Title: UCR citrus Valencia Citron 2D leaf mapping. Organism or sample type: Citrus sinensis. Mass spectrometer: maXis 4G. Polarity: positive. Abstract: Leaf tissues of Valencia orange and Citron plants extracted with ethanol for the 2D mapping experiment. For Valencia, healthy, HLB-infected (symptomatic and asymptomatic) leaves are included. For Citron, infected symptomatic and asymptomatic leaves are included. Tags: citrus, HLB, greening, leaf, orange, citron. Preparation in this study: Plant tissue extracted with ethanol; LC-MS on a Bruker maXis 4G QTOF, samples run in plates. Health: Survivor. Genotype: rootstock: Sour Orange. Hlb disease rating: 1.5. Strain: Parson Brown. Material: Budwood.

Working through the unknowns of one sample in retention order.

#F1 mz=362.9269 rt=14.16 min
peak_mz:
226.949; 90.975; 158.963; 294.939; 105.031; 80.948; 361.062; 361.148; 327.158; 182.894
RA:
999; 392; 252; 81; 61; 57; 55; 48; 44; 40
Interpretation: Likely inorganic or metal-containing ion. Confidence 0.80.

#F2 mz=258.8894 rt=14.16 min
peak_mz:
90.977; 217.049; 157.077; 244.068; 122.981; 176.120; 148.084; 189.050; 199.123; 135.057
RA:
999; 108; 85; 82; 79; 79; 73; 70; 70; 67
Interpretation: Likely salt cluster ion: CH5O4Cl2Na3K+. A better scan would help confirm this. Confidence 0.94.

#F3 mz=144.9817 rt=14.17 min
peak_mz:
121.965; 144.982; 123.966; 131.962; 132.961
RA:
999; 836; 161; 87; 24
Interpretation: Likely inorganic or metal-containing ion. Confidence 0.80.

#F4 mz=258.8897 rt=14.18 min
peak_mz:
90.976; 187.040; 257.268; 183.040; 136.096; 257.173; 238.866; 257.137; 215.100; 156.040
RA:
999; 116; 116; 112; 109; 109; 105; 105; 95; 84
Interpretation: Likely salt cluster ion: CH5O4Cl2Na3K+. A better scan would help confirm this. Confidence 0.94.

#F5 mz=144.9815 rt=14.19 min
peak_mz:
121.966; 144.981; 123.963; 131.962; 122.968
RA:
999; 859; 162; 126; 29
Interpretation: Likely inorganic or metal-containing ion. Confidence 0.80.

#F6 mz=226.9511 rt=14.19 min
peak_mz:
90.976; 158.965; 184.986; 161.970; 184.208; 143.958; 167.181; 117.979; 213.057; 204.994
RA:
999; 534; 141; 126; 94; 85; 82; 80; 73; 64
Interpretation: Likely inorganic or metal-containing ion. Confidence 0.80.

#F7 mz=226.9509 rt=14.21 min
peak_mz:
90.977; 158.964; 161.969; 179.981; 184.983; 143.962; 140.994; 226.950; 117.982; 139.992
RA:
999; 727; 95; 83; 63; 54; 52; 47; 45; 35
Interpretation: Likely inorganic or metal-containing ion. A better scan would help confirm this. Confidence 0.78.

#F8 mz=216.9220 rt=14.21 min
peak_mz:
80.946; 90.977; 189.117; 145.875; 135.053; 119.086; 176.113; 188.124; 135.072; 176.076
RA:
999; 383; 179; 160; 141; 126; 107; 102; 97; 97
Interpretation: Likely salt cluster ion: C2H2O4ClNa4+. A better scan would help confirm this. Confidence 0.95.

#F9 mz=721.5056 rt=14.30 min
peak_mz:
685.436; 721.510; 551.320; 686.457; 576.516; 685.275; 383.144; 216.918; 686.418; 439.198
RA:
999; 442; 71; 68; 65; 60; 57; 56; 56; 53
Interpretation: Best ion formula, uncertain: C44H70N2O4P+. This ion alone may not settle the call. Some main peaks are unassigned, so the spectrum may be mixed.

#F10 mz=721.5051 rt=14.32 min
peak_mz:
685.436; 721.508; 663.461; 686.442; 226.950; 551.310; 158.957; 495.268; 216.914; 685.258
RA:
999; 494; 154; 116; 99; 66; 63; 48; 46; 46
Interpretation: Best ion formula, uncertain: C44H70N2O4P+. This ion alone may not settle the call. Some main peaks are unassigned, so the spectrum may be mixed.

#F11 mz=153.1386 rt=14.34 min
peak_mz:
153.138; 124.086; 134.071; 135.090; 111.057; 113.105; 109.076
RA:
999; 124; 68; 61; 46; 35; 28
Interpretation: Best ion formula, uncertain: C9H17N2+.

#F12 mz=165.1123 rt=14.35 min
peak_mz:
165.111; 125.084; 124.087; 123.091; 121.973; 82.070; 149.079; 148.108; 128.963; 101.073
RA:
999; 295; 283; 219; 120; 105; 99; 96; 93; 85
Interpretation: Small ions: 123.091 C7H11N2+.

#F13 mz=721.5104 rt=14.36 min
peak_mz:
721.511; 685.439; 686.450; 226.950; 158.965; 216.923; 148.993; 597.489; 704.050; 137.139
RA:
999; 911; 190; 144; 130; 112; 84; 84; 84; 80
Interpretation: Best ion formula, uncertain: C44H70N2O4P+. This ion alone may not settle the call. Some main peaks are unassigned, so the spectrum may be mixed.

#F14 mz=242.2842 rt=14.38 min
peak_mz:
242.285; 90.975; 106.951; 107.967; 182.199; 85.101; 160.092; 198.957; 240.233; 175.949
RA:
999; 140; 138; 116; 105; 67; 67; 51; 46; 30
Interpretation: Best ion formula, uncertain: C16H36N+.

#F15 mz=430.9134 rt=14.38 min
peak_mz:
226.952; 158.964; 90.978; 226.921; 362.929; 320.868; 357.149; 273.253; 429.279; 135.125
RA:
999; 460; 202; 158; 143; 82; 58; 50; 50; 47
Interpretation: Likely inorganic or metal-containing ion. Confidence 0.80.

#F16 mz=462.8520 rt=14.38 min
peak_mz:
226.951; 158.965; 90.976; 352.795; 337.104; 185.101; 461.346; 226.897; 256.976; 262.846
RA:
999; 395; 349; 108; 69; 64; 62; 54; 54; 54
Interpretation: Likely inorganic or metal-containing ion. Confidence 0.80.

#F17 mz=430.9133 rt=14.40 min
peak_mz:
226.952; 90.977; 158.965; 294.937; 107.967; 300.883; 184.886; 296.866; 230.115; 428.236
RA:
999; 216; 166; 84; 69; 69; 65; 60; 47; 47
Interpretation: Likely inorganic or metal-containing ion. Confidence 0.80.

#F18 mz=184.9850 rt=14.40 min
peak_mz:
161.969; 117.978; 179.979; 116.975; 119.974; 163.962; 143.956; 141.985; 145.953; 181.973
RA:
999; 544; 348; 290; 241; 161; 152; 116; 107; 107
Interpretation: Likely inorganic or metal-containing ion. Confidence 0.80.

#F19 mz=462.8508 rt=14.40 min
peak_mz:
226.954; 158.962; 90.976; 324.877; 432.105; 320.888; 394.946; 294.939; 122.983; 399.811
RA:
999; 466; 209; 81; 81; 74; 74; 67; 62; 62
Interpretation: Likely inorganic or metal-containing ion. Confidence 0.80.

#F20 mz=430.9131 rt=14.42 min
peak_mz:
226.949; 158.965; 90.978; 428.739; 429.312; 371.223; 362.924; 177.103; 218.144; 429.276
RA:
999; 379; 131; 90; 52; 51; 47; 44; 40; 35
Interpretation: Likely inorganic or metal-containing ion. Confidence 0.80.

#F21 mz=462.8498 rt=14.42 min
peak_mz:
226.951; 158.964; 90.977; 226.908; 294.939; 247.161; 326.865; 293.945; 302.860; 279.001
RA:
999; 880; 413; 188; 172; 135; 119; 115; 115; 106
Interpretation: Likely inorganic or metal-containing ion. A better scan would help confirm this. Confidence 0.77.

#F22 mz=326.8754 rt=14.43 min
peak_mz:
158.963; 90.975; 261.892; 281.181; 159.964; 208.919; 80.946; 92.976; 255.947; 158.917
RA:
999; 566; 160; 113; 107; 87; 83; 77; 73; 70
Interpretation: Likely salt cluster ion: C2H4O4Cl2F3Na3K+. Confidence 0.97.

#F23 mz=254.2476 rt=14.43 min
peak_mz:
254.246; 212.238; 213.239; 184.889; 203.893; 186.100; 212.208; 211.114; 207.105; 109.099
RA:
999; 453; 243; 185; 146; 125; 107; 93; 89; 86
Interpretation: Best ion formula, uncertain: C16H32NO+.

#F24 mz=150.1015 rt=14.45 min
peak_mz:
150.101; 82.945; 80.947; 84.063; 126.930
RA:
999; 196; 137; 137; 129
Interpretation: Best ion formula, uncertain: C8H12N3+. A better scan would help confirm this.

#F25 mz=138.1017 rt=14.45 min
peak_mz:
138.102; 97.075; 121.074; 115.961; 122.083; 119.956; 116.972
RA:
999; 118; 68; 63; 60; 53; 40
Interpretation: Best ion formula, uncertain: C7H12N3+.

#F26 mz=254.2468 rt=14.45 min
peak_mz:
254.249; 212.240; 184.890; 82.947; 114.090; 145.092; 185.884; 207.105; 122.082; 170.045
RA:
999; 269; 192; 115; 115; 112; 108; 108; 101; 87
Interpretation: Best ion formula, uncertain: C16H32NO+. A better scan would help confirm this.

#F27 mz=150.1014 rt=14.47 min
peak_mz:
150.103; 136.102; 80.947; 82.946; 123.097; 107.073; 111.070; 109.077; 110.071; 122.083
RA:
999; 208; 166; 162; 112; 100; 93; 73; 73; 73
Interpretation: Ion formula C8H12N3+; adduct and structure open. A better scan would help confirm this.

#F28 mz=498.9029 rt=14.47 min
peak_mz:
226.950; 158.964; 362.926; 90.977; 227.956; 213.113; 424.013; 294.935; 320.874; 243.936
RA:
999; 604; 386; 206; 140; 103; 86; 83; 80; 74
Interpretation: Likely inorganic or metal-containing ion. Confidence 0.80.

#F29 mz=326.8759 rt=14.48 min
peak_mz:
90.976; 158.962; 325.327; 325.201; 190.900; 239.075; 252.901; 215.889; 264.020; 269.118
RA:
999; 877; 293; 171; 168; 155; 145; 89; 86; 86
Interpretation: Likely inorganic or metal-containing ion. A better scan would help confirm this. Confidence 0.77.

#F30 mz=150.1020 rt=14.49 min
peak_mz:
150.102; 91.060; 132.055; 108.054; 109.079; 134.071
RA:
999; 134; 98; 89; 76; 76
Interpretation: Best ion formula, uncertain: C8H12N3+. A better scan would help confirm this.

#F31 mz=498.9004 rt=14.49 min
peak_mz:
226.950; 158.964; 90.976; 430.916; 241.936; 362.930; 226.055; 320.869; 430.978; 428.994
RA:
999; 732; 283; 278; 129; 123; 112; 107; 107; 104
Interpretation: Likely inorganic or metal-containing ion. A better scan would help confirm this. Confidence 0.78.

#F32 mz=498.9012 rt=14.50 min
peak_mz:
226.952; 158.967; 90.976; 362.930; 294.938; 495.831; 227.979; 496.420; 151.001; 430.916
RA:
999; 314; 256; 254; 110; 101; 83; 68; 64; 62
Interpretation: Likely inorganic or metal-containing ion. Confidence 0.80.

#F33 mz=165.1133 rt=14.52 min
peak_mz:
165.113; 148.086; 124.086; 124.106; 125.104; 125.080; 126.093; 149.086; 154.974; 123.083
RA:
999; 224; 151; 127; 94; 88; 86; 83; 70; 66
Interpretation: Ion formula C8H13N4+; adduct and structure open. A better scan would help confirm this.

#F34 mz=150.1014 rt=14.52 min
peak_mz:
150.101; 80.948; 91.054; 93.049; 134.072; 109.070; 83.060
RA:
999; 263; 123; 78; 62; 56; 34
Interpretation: Best ion formula, uncertain: C8H12N3+. A better scan would help confirm this.
